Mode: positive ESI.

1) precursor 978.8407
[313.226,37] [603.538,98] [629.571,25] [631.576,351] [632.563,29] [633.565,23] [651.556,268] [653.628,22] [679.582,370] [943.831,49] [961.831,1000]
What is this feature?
Tentative composition C63H112NO6+. A better scan would help confirm this. Observed at 68.6 min.

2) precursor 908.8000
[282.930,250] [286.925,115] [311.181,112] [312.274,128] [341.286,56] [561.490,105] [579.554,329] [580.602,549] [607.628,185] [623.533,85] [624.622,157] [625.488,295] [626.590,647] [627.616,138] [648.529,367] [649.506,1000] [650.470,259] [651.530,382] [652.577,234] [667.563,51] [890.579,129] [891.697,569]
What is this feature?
Tentative composition C59H106NO5+. A better scan would help confirm this. Observed at 68.5 min.

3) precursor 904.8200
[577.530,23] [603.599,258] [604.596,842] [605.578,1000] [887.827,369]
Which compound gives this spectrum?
The ion is C57H108NO6+. What was isolated is the M+2 isotope of that ion. Observed at 68.6 min.

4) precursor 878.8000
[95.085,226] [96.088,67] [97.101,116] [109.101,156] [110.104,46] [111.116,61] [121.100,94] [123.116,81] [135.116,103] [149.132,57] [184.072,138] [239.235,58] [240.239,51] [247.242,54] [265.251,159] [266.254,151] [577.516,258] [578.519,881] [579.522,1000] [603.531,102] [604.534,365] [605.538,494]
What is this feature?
Tentative composition C55H106NO6+. What was isolated is the M+2 isotope of that ion. Observed at 68.7 min.

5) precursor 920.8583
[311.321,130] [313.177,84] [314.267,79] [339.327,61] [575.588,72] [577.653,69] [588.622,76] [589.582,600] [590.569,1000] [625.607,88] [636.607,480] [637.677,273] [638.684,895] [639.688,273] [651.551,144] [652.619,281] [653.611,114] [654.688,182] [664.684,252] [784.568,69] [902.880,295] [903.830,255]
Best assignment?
Tentative composition C58H114NO6+. Observed at 69.2 min.

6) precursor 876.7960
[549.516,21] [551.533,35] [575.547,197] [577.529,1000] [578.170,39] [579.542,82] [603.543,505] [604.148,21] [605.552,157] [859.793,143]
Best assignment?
The ion is C55H106NO6+. A better scan would help confirm this. Observed at 69.3 min.

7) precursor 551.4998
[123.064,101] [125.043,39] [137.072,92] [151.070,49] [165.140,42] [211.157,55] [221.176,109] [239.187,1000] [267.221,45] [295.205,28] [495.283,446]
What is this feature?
The ion is C35H67O4+. A better scan would help confirm this. Observed at 69.1 min.

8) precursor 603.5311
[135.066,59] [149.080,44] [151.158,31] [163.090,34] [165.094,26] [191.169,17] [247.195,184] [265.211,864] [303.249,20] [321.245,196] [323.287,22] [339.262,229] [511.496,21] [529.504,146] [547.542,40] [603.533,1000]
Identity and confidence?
The ion is C39H71O4+. A better scan would help confirm this. Some main peaks are unassigned, so the spectrum may be mixed. Observed at 69.0 min.

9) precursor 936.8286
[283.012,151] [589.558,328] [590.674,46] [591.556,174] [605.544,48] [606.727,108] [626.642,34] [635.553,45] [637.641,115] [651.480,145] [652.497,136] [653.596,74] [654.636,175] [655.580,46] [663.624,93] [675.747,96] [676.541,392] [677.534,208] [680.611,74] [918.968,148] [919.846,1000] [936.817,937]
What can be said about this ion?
Tentative composition C61H110NO5+. This ion alone may not settle the call. Some main peaks are unassigned, so the spectrum may be mixed. Observed at 69.4 min.

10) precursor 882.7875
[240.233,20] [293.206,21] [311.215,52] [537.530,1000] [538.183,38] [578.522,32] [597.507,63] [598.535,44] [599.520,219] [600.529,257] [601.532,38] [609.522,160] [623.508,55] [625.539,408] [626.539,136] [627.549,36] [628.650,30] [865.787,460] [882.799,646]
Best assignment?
Tentative composition C57H104NO5+. A better scan would help confirm this. Observed at 69.3 min.

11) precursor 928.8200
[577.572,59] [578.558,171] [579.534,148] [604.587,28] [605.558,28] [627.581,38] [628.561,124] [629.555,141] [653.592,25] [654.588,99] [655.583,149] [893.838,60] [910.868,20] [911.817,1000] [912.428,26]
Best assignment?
Tentative composition C59H108NO6+. What was isolated is the M+2 isotope of that ion. Observed at 68.4 min.

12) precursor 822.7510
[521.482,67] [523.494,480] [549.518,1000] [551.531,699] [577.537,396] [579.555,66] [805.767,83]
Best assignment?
The ion is C51H100NO6+. A better scan would help confirm this. Observed at 68.5 min.

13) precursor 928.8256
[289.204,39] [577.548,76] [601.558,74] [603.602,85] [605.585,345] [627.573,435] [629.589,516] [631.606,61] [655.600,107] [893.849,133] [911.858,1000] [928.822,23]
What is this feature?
The ion is C59H110NO6+. A better scan would help confirm this. Observed at 69.4 min.

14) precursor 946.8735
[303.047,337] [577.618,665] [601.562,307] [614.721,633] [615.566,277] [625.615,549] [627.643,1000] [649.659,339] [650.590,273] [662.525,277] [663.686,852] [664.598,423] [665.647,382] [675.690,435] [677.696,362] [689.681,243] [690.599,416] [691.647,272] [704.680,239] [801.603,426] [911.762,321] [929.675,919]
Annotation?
Tentative composition C60H116NO6+. Observed at 69.0 min.

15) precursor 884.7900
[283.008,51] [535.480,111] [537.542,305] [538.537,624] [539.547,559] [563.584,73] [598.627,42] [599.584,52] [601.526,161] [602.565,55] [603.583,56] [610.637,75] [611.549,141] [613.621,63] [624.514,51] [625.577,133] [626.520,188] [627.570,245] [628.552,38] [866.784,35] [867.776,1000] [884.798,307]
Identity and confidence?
Tentative composition C57H104NO5+. What was isolated is the M+2 isotope of that ion. Observed at 69.3 min.

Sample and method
Species: Homo sapiens
Acquired on: LTQ Orbitrap Velos
Preparation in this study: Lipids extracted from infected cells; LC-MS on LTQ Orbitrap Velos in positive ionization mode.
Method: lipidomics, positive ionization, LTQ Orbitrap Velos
Dose: MOI 5
Time: 48 h post-infection
Strain: 2B4
Material: cells
Treatment: mock infection
Title: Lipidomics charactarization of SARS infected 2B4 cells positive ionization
Keywords: proteomics
Repository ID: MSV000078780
